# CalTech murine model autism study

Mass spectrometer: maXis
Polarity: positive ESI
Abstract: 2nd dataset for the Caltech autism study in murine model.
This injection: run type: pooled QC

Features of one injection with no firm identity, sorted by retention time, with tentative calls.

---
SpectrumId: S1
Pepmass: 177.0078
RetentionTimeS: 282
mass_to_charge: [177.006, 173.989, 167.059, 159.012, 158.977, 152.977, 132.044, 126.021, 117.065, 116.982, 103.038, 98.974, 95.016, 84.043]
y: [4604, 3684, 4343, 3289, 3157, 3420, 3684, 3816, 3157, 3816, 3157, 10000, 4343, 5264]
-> Not annotated.

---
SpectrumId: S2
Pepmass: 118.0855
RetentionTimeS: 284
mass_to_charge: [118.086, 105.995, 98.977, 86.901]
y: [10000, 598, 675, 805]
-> Best ion formula, uncertain: C5H12NO2+.

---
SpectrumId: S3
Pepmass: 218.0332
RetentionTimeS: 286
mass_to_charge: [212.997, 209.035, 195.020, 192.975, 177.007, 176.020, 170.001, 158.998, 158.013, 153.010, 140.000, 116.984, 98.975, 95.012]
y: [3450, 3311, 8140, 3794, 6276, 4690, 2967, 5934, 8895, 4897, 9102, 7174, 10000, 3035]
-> Mass differences fit C2H4O2 to 158.013.

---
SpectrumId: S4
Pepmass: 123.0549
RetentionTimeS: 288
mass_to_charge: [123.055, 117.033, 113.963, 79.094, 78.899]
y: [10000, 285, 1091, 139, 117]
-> Likely formula C6H6N2O ([M+H]+, ion C6H7N2O+).

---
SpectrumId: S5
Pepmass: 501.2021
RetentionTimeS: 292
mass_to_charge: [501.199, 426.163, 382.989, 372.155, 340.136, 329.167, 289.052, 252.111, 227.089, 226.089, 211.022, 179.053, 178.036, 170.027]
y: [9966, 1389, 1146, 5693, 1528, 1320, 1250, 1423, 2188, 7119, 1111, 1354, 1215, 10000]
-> Unknown.

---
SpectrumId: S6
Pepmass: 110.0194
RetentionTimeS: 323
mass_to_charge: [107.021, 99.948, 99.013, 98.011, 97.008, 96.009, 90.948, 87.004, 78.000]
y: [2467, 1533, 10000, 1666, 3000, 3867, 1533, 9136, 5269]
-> Reads as magnesium adduct ion (MgC2H7O2Na+). (p = 0.81)

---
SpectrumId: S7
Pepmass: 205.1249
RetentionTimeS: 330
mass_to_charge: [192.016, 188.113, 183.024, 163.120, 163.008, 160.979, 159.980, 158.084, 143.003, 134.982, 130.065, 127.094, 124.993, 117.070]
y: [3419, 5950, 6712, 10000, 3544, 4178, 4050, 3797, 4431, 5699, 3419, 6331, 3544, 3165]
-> No confident match or formula.

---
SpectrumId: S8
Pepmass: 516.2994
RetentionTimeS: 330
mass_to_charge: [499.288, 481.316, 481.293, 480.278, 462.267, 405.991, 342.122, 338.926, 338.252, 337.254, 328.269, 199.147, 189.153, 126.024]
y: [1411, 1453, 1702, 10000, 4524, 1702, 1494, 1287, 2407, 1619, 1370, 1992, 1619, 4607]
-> Likely formula C26H45NO7S ([M+H]+, ion C26H46NO7S+).

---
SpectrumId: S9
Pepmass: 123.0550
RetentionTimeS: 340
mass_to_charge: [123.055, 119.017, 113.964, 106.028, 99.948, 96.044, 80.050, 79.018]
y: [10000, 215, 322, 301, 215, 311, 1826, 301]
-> [M+H]+ of C6H6N2O, probably Nicotinamide, NC(=O)c1cccnc1. Likely class: Pyridines and derivatives. (p = 0.88).
Candidates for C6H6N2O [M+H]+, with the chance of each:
  Nicotinamide, NC(=O)c1cccnc1, p=88%
  something else, p=12%
Peak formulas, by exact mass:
  79.018: C5H3O+ (CH4N2 lost)
  80.050: C5H6N+ (HNCO lost)
  96.044: C5H6NO+ (HCN lost)
  106.028: C6H4NO+ (NH3 lost)
  123.055: precursor

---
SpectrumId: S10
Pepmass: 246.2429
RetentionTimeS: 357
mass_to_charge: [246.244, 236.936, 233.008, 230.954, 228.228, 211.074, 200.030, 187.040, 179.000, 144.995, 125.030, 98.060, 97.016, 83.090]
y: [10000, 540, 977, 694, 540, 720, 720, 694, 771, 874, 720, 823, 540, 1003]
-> Best ion formula, uncertain: C14H32NO2+. A better scan would help confirm this.

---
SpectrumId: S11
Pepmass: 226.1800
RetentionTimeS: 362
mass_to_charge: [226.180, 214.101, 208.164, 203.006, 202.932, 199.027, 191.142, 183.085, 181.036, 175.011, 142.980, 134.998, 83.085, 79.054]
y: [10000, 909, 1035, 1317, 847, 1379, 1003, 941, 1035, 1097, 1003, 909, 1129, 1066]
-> Best ion formula, uncertain: C13H24NO2+.

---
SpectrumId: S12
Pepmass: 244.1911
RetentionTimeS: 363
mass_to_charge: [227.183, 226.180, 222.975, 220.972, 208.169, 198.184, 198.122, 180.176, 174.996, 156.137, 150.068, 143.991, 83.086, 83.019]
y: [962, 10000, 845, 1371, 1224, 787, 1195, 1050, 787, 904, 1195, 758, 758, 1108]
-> Likely formula C13H25NO3 ([M+H]+, ion C13H26NO3+). (p = 0.84).
Peak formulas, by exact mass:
  83.086: C6H11+ (C7H15NO3 lost)
  156.137: C9H18NO+ (C4H8O2 lost)
  198.184: C12H24NO+ (CH2O2 lost)
  208.169: C13H22NO+ (2 H2O lost)
  226.180: C13H24NO2+ (H2O lost)

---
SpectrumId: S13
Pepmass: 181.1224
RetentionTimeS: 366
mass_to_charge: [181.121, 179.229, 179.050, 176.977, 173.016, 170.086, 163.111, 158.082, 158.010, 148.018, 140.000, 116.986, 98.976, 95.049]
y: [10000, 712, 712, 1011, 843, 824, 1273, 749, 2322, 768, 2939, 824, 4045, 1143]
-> Best ion formula, uncertain: C11H17O2+.

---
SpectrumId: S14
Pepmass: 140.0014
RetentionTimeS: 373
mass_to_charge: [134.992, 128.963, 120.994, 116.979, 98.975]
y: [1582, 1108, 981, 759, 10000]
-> Reads as inorganic or metal-containing ion. (p = 0.80)

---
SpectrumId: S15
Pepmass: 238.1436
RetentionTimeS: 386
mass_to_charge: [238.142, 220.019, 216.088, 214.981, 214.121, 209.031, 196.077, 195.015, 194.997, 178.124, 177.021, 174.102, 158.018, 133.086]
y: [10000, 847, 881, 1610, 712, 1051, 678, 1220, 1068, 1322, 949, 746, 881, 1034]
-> Best ion formula, uncertain: C13H20NO3+. A better scan would help confirm this.
